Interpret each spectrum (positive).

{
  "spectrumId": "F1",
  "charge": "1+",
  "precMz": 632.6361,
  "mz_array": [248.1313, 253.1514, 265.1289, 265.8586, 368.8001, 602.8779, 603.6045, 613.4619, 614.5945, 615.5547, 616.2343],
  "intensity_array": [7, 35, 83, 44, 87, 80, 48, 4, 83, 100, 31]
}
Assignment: Likely inorganic or metal-containing ion. Estimated probability 0.65. Elutes at 25.4 min.

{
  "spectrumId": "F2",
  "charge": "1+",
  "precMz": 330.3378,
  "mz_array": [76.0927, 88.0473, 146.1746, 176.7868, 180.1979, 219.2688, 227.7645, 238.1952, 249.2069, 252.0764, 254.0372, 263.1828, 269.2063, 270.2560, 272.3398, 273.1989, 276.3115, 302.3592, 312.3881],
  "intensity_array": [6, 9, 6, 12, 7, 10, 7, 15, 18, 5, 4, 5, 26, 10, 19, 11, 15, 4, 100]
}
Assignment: Best ion formula, uncertain: C20H44NO2+. Much of the strong signal is not assigned to this ion. Elutes at 25.5 min.

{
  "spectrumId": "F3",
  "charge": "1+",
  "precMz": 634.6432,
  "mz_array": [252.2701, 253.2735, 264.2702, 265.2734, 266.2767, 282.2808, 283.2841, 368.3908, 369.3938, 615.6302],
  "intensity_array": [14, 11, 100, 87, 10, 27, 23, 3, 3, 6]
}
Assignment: Likely inorganic or metal-containing ion. A better scan would help confirm this. Estimated probability 0.78. Elutes at 25.5 min.

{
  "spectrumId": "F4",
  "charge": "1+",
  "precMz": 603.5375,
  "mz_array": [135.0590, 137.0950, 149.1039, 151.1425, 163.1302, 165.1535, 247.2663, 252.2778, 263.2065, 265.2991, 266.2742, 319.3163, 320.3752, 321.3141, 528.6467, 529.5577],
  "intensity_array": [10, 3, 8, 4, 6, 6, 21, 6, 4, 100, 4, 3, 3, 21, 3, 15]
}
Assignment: Best ion formula, uncertain: C39H71O4+. Much of the strong signal is not assigned to this ion. Elutes at 25.6 min.

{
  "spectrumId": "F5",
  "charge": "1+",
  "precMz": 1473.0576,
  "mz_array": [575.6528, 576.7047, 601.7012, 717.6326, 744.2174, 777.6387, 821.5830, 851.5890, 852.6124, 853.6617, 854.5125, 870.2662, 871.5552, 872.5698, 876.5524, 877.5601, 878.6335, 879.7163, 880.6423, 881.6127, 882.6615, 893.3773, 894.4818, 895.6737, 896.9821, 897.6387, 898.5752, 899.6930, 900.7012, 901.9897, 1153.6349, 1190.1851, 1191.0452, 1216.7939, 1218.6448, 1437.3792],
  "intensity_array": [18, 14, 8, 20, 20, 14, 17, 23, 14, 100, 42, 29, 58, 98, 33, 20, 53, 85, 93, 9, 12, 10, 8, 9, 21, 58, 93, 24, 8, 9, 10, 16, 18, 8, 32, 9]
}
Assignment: Best ion formula, uncertain: C81H152NO17P2+. A better scan would help confirm this. Much of the strong signal is not assigned to this ion. Elutes at 25.6 min.

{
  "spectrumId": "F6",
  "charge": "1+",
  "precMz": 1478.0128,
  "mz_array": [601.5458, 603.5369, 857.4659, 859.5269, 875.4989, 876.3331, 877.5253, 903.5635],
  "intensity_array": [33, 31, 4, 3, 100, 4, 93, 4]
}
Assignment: Best ion formula, uncertain: C81H148NaO17P2+. A better scan would help confirm this. Much of the strong signal is not assigned to this ion. Elutes at 25.6 min.

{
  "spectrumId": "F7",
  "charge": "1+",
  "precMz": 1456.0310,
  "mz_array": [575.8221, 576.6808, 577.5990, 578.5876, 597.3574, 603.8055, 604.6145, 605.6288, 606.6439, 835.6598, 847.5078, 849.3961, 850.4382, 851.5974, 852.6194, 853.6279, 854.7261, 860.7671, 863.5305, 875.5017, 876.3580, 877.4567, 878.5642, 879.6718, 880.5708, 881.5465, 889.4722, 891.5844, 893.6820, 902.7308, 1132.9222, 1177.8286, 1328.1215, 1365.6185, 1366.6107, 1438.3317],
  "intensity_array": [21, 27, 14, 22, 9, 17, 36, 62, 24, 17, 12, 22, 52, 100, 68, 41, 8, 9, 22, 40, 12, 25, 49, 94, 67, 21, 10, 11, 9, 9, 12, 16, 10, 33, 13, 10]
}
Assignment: Best ion formula, uncertain: C81H149O17P2+. This ion alone may not settle the call. Much of the strong signal is not assigned to this ion. Elutes at 25.6 min.

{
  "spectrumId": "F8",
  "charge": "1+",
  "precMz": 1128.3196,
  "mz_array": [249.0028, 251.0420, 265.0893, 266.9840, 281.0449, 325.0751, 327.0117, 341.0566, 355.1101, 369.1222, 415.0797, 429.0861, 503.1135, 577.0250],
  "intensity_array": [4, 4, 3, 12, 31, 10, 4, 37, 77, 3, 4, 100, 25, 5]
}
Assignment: Likely siloxane background ion. A better scan would help confirm this. Estimated probability 0.93. Elutes at 25.6 min.

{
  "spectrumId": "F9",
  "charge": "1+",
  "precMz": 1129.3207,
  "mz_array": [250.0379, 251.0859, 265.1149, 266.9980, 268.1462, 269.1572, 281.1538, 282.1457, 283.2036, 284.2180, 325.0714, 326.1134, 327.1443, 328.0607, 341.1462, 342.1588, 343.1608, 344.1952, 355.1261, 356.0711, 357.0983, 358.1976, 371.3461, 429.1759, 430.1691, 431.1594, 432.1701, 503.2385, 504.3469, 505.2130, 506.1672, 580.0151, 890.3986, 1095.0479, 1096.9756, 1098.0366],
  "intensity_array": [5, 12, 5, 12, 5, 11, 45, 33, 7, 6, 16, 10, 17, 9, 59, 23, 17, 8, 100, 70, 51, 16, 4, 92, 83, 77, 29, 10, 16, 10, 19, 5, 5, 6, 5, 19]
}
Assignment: Likely siloxane background ion. A better scan would help confirm this. Estimated probability 0.93. Elutes at 25.7 min.

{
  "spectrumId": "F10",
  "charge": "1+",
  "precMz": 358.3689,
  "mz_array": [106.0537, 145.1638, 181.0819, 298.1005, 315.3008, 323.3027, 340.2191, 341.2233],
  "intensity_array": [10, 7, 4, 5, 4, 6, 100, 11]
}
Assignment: Best ion formula, uncertain: C22H48NO2+. A better scan would help confirm this. Much of the strong signal is not assigned to this ion. Elutes at 25.7 min.

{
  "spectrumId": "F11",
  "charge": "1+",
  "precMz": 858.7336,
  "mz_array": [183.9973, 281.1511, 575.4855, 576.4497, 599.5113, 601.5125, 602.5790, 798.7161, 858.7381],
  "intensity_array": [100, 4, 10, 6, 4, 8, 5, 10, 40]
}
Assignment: Best ion formula, uncertain: C50H101NO7P+. A better scan would help confirm this. Much of the strong signal is not assigned to this ion. Elutes at 25.8 min.

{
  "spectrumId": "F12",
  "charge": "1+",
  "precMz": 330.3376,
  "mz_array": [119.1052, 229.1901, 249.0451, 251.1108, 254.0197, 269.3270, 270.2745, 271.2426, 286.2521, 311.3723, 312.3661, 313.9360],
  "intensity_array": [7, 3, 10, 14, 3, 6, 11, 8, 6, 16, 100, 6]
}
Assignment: Best ion formula, uncertain: C20H44NO2+. Much of the strong signal is not assigned to this ion. Elutes at 25.8 min.

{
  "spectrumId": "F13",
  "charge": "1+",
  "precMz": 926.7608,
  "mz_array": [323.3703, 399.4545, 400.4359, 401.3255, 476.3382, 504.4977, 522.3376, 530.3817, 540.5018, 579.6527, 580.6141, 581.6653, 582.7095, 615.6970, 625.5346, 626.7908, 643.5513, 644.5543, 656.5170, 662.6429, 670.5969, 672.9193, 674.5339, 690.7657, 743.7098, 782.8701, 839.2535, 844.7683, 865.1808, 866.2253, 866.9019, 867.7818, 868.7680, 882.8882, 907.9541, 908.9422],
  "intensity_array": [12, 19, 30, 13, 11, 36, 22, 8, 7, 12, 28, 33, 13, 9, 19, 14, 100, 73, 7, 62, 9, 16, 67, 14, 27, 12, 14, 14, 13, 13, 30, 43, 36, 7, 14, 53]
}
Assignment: Best ion formula, uncertain: C54H105NO8P+. This ion alone may not settle the call. Elutes at 25.9 min.

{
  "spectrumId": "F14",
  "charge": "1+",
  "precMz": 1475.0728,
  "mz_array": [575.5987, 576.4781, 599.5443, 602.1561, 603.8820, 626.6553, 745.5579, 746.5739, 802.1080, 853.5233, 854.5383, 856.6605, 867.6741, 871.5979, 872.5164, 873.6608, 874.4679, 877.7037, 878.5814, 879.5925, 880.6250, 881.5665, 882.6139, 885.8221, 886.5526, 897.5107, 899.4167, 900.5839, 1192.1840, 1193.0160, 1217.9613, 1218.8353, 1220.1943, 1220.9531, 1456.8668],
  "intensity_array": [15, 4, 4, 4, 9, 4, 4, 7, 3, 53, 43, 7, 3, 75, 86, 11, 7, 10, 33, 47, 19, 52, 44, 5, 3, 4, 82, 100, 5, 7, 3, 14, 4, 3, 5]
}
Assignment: Best ion formula, uncertain: C81H154NO17P2+. A better scan would help confirm this. Much of the strong signal is not assigned to this ion. Elutes at 25.9 min.

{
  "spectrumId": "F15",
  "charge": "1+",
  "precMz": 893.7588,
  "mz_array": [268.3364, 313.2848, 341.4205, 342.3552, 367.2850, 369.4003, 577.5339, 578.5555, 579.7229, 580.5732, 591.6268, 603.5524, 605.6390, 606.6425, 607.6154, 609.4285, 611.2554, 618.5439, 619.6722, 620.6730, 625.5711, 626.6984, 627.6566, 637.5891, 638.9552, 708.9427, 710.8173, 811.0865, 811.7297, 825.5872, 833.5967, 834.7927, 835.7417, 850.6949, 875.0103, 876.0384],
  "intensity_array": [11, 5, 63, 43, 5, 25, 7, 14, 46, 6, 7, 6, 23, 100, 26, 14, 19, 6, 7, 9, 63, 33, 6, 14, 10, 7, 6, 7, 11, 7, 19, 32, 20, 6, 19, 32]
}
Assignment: Best ion formula, uncertain: C53H101N2O8+. This ion alone may not settle the call. Elutes at 25.9 min.

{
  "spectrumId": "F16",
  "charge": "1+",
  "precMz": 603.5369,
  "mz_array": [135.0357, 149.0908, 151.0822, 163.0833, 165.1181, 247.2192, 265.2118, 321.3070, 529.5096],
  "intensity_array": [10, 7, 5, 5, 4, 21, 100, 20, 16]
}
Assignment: The ion is C39H71O4+. A better scan would help confirm this. Much of the strong signal is not assigned to this ion. Elutes at 25.9 min.

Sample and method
Organism: Homo sapiens
MS platform: LTQ Orbitrap Velos
Preparation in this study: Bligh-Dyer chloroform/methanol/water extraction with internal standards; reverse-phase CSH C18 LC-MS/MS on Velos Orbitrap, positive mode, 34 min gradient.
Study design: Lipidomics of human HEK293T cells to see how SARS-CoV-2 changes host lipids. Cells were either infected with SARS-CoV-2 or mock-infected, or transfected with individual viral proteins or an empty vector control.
Time: 48 h
Strain: HEK293T
Material: cells
Treatment: viral protein NSP1 plasmid
Dataset: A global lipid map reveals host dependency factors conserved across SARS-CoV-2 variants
